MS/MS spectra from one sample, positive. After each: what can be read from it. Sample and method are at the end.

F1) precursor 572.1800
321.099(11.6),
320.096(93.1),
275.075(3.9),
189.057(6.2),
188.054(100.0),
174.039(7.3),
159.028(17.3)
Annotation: Tentative formulas, best first: C19H35NNaO17+ 0.12. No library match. RT = 0.5 min

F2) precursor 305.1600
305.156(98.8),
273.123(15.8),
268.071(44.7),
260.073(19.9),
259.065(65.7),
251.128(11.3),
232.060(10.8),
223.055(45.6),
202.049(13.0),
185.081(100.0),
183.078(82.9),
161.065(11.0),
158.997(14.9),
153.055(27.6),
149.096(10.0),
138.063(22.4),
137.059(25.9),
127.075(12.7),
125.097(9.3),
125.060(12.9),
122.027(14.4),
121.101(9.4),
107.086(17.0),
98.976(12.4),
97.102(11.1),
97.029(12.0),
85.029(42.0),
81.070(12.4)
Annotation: Neutral losses: 3 H2O to 251.128. Small ions: 125.097 C8H13O+, 121.101 C9H13+, 107.086 C8H11+, 97.102 C7H13+, 85.029 C4H5O2+, 81.070 C6H9+. No confident formula. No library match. RT = 1.7 min

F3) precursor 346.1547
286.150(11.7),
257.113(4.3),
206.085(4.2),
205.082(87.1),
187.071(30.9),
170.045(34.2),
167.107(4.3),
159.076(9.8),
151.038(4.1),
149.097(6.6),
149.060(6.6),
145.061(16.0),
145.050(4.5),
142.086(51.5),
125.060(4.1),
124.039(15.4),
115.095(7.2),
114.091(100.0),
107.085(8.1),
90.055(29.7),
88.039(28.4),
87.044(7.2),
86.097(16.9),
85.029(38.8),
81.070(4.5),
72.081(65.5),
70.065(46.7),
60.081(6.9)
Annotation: Small ions: 159.076 C6H11N2O3+, 149.097 C10H13O+, 107.085 C8H11+, 90.055 C3H8NO2+, 88.039 C3H6NO2+, 87.044 C4H7O2+, 86.097 C5H12N+, 85.029 C4H5O2+, 72.081 C4H10N+, 70.065 C4H8N+, 60.081 C3H10N+. No confident formula. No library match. RT = 1.5 min

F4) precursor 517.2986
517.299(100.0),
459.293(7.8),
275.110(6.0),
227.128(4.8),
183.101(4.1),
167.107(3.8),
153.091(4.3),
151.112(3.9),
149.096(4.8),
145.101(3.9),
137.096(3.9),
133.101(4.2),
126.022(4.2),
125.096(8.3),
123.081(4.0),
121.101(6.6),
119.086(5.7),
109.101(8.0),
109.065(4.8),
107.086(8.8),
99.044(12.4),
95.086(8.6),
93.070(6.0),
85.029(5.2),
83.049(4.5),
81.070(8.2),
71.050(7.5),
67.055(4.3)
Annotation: Tentative formulas, best first: C26H45O10+ 0.52; C30H45O5S+ 0.27; C24H46NaO10+ 0.10. Under C26H45O10+: fragment formulas: 459.293 C24H43O8+, 227.128 C12H19O4+, 183.101 C10H15O3+, 167.107 C10H15O2+, 153.091 C9H13O2+, 151.112 C10H15O+, 149.096 C10H13O+, 145.101 C11H13+, 137.096 C9H13O+, 133.101 C10H13+, 125.096 C8H13O+, 123.081 C8H11O+, 121.101 C9H13+, 119.086 C9H11+, 109.101 C8H13+, 109.065 C7H9O+, 107.086 C8H11+, 99.044 C5H7O2+, 95.086 C7H11+, 93.070 C7H9+, 85.029 C4H5O2+, 83.049 C5H7O+, 81.070 C6H9+, 71.050 C4H7O+, 67.055 C5H7+. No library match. RT = 3.4 min

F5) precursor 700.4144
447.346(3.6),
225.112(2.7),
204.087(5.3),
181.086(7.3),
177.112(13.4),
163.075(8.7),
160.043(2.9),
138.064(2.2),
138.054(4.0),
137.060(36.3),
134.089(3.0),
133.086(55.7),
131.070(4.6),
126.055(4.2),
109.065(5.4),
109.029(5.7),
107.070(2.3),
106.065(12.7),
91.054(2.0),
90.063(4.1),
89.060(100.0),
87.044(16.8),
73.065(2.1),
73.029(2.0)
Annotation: Small ions: 106.065 C7H8N+, 89.060 C4H9O2+, 87.044 C4H7O2+. No confident formula. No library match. RT = 2.6 min

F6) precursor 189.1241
189.125(4.8) <precursor>,
165.987(2.5),
164.985(42.4),
149.982(3.1),
149.013(9.1),
146.974(4.9),
144.959(2.1),
144.121(4.1),
143.118(42.3) <C7H15N2O+ loss of CH2O2>,
142.123(3.9),
134.974(5.7),
133.106(5.5),
132.102(71.3) <C6H14NO2+ loss of C2H3NO>,
131.974(3.2),
131.001(3.7),
125.060(3.2),
116.963(8.2),
113.964(8.3),
97.065(3.2),
95.049(3.3),
90.948(4.3),
87.100(6.0),
86.097(100.0) <C5H12N+>,
84.045(2.9),
83.049(2.2),
81.070(2.9),
72.937(3.5)
Annotation: C8H17N2O3+; most likely C8H16N2O3 as [M+H]+. No structure assigned. Class: Carboxylic acids and derivatives. A better scan would help confirm this. Confidence 0.90. RT = 0.7 min.
Candidates for C8H16N2O3 [M+H]+, with the chance of each: 29% Gly-Ile, CCC(C)C(NC(=O)CN)C(=O)O; 10% Gly-Leu, CC(C)CC(NC(=O)CN)C(=O)O; 61% other

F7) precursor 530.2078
384.150(3.2),
366.140(10.6) <C14H24NO10+>,
223.101(2.7),
222.097(28.8) <C8H16NO6+>,
205.090(8.9),
204.087(100.0) <C8H14NO5+>,
187.080(2.9),
186.076(29.4) <C8H12NO4+>,
169.069(4.1),
168.066(43.4) <C8H10NO3+>,
144.066(10.5) <C6H10NO3+>,
139.059(7.6),
138.055(93.2) <C7H8NO2+>,
127.058(2.0),
126.055(33.7) <C6H8NO2+>,
98.060(3.6),
96.044(2.4),
85.029(3.2),
84.045(5.3) <C4H6NO+>,
75.044(7.0) <C3H7O2+>
Annotation: Tentatively globo-H, CC(=O)NC1C(O)OC(CO)C(O)C1OC1OC(CO)C(O)C(O)C1OC1OC(C)C(O)C(O)C1O or a related isomer (C20H35NO15, [M+H]+). Class: Organooxygen compounds. Confidence 0.52. RT = 0.3 min.
Candidates for C20H35NO15 [M+H]+, with the chance of each: 10% Glycan Le-X Trisaccharide, CC(=O)NC1C(O)OC(CO)C(OC2OC(CO)C(O)C(O)C2O)C1OC1OC(C)C(O)C(O)C1O; 7% globo-H, CC(=O)NC1C(O)OC(CO)C(O)C1OC1OC(CO)C(O)C(O)C1OC1OC(C)C(O)C(O)C1O; 5% Lewis X Trisaccharide, CC(=O)NC(C=O)C(OC1OC(C)C(O)C(O)C1O)C(OC1OC(CO)C(O)C(O)C1O)C(O)CO; 4% Glycan Le-A Trisaccharide, CC(=O)NC1C(O)OC(CO)C(OC2OC(C)C(O)C(O)C2O)C1OC1OC(CO)C(O)C(O)C1O; 3% CC(=O)NC(C=O)C(OC1OC(CO)C(O)C(O)C1O)C(OC1OC(C)C(O)C(O)C1O)C(O)CO; 71% other

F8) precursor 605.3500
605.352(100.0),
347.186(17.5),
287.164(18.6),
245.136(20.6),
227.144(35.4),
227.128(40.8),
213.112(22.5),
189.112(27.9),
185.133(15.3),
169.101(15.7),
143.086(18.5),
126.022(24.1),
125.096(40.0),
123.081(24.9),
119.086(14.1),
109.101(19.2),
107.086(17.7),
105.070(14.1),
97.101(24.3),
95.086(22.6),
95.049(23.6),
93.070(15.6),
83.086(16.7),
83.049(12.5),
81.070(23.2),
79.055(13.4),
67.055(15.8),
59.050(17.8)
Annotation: Small ions: 169.101 C13H13+, 143.086 C11H11+, 119.086 C9H11+, 109.101 C8H13+, 107.086 C8H11+, 105.070 C8H9+, 97.101 C7H13+, 95.086 C7H11+, 93.070 C7H9+, 83.086 C6H11+, 81.070 C6H9+, 79.055 C6H7+, 67.055 C5H7+, 59.050 C3H7O+. No confident formula. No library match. RT = 3.4 min

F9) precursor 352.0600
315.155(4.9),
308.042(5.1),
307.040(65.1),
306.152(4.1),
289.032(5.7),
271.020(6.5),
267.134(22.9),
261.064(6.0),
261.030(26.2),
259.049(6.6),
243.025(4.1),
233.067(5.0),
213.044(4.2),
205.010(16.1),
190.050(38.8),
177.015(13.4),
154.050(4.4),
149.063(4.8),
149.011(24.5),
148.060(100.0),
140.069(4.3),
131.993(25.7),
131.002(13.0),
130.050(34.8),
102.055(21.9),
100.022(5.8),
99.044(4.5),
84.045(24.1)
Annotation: Neutral losses: CH3NO to 307.040. Small ions: 130.050 C5H8NO3+, 102.055 C4H8NO2+, 84.045 C4H6NO+. No confident formula. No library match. RT = 0.5 min

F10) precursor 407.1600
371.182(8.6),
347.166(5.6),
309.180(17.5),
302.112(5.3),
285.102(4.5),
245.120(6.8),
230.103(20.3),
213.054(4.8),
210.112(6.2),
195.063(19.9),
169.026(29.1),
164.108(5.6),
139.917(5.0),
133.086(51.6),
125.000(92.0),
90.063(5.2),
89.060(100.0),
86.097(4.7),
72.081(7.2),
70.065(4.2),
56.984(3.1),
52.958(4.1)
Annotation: Small ions: 164.108 C10H14NO+, 89.060 C4H9O2+, 72.081 C4H10N+. No confident formula. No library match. RT = 1.4 min

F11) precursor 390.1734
390.174(65.5) <precursor>,
260.110(2.5),
230.103(3.0),
215.139(4.2),
197.129(3.4),
173.042(3.5),
167.034(13.0) <C8H7O4+>,
149.024(100.0) <C8H5O3+>,
148.061(4.6),
140.068(6.7),
102.055(3.3),
86.097(6.4),
71.086(14.4) <C5H11+>,
57.070(9.4) <C4H9+>
Annotation: C17H28NO9+; most likely C17H24O9 as [M+NH4]+. No structure assigned. Confidence 0.76. RT = 0.6 min

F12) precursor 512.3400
269.212(29.7) <C16H29O3+>,
253.127(16.7) <C10H21O7+>,
251.201(21.9) <C16H27O2+>,
225.185(18.7) <C14H25O2+>,
207.174(30.0) <C14H23O+>,
197.190(13.5) <C13H25O+>,
189.164(21.2) <C14H21+>,
147.065(13.4) <C6H11O4+>,
143.107(99.0) <C8H15O2+>,
133.101(17.4) <C10H13+>,
133.086(22.0) <C6H13O3+>,
125.096(100.0) <C8H13O+>,
121.101(14.8) <C9H13+>,
119.086(14.1) <C9H11+>,
109.101(24.2) <C8H13+>,
107.086(24.8) <C8H11+>,
103.039(92.5) <C4H7O3+>,
99.044(24.2) <C5H7O2+>,
97.101(51.5) <C7H13+>,
95.086(26.8) <C7H11+>,
93.070(16.8) <C7H9+>,
89.060(30.3) <C4H9O2+>,
87.044(17.7) <C4H7O2+>,
85.029(21.8) <C4H5O2+>,
83.086(19.9) <C6H11+>,
81.070(25.8) <C6H9+>,
67.055(14.1) <C5H7+>,
55.055(13.6) <C4H7+>
Annotation: Best ion formula, uncertain: C24H50NO10+. Confidence 0.69. RT = 3.4 min

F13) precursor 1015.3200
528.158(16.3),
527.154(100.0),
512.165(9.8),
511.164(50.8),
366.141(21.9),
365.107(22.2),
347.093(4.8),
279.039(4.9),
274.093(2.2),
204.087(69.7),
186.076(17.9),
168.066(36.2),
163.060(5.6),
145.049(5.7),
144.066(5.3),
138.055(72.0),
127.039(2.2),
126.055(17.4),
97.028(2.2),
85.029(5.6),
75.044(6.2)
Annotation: Small ions: 144.066 C6H10NO3+, 85.029 C4H5O2+, 75.044 C3H7O2+. No confident formula. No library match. RT = 0.3 min

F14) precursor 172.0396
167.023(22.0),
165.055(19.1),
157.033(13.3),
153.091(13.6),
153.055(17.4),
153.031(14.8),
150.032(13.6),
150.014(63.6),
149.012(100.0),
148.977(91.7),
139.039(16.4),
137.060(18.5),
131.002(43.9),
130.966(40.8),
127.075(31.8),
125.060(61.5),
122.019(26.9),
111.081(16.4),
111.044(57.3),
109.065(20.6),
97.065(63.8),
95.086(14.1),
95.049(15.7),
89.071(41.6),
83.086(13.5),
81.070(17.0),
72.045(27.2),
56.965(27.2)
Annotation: Best ion formula, uncertain: C10H6NO2+. This ion alone may not settle the call. Some main peaks are unassigned, so the spectrum may be mixed. RT = 0.9 min

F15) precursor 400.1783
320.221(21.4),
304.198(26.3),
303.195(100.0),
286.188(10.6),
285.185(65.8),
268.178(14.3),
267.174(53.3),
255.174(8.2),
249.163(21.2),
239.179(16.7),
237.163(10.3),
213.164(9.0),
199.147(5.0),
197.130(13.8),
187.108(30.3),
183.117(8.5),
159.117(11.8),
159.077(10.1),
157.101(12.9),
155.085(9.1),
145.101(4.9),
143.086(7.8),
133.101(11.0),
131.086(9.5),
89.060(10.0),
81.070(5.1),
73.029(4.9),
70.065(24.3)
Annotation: Best ion formula, uncertain: C15H30NO11+. A better scan would help confirm this. Some main peaks are unassigned, so the spectrum may be mixed. RT = 1.5 min

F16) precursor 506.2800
327.201(12.9) <C14H31O8+>,
311.022(4.5),
281.102(5.8),
254.117(19.8) <C16H16NO2+>,
251.092(4.5) <C13H15O5+>,
234.990(5.0),
229.119(4.7),
227.092(5.8) <C11H15O5+>,
223.059(6.4) <C11H11O5+>,
209.081(20.5) <C11H13O4+>,
205.049(4.6) <C11H9O4+>,
201.124(13.8),
197.080(5.2) <C10H13O4+>,
194.057(12.0) <C10H10O4+•>,
186.085(5.7),
185.081(100.0) <C9H13O4+>,
181.049(13.2) <C9H9O4+>,
177.055(5.1) <C10H9O3+>,
173.097(4.9) <C12H13O+>,
167.071(6.0) <C9H11O3+>,
153.055(28.2) <C8H9O3+>,
133.086(16.3) <C6H13O3+>,
123.044(7.8) <C7H7O2+>,
122.027(6.8),
97.028(7.7) <C5H5O2+>,
89.060(23.5) <C4H9O2+>,
85.029(13.8) <C4H5O2+>,
69.034(5.3) <C4H5O+>
Annotation: C20H44NO13+; most likely C20H40O13 as [M+NH4]+. No structure assigned. Class: Organooxygen compounds. A better scan would help confirm this. Confidence 0.85. RT = 1.7 min.
Candidates for C20H40O13 [M+NH4]+, with the chance of each: 16% OCCOCCOCCOCCOCCOCCOCCOC1OC(CO)C(O)C(O)C1O (in silico); 84% other

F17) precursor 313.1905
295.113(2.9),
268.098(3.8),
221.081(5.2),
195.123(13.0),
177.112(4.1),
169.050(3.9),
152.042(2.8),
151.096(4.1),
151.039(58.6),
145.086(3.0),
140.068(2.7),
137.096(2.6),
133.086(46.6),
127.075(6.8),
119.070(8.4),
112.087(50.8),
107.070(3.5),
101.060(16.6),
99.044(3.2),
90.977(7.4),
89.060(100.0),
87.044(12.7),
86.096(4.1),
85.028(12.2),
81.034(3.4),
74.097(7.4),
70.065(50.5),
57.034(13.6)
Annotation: Small ions: 119.070 C5H11O3+, 89.060 C4H9O2+, 87.044 C4H7O2+, 85.028 C4H5O2+, 74.097 C4H12N+, 70.065 C4H8N+, 57.034 C3H5O+. No confident formula. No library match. RT = 1.4 min

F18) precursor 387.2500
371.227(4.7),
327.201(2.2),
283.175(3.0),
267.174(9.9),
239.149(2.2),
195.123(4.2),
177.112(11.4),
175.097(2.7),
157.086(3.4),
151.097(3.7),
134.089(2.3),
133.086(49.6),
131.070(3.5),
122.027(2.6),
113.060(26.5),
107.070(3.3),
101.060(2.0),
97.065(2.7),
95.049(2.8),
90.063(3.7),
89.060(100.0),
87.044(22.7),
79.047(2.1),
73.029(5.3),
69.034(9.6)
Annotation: Small ions: 89.060 C4H9O2+, 87.044 C4H7O2+, 73.029 C3H5O2+. Tentative formulas, best first: C19H35N2O6+ 0.12. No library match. RT = 2.1 min

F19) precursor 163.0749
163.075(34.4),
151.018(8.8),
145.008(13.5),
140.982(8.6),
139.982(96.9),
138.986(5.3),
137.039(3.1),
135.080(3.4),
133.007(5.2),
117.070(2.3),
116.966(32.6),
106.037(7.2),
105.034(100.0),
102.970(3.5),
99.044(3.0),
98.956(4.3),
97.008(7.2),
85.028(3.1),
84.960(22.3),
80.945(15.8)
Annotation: Ion formula C10H11O2+; adduct and structure open. Some main peaks are unassigned, so the spectrum may be mixed. RT = 1.4 min

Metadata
Organism or sample type: Homo sapiens
Acquired on: Q Exactive
Sample metadata: extract: ethanol-water (9:1); material: feces; time: day 3; method: C18 reverse phase, positive ESI, Q Exactive
Accession: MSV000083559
